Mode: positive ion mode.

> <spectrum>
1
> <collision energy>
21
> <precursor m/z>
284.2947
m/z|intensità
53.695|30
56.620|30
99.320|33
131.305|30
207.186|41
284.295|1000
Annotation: Tentative composition C18H38NO+. A better scan would help confirm this. Observed at 1764 s.

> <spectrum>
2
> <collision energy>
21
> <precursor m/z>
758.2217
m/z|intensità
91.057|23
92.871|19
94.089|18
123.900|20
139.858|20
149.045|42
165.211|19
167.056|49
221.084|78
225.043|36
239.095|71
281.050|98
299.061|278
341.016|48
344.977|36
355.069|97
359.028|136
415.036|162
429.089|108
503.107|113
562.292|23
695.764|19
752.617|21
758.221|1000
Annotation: No confident formula. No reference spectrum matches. Observed at 1766 s.

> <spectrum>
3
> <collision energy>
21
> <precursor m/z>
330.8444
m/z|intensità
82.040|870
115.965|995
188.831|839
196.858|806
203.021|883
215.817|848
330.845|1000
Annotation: Reads as inorganic or metal-containing ion. Estimated probability 0.65. Observed at 1796 s.

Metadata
Organism: Homo sapiens; human cytomegalovirus
Mass spectrometer: Thermo Orbitrap Exploris 240
Material: cultured primary fibroblast cells
Strain: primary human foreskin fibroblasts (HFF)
Time: 72 hours post infection
Treatment: HCMV infection with vehicle (water)
Method: positive mode, reversed phase C18
Run details: dna synthesis inhibtor: H20 Time
Title: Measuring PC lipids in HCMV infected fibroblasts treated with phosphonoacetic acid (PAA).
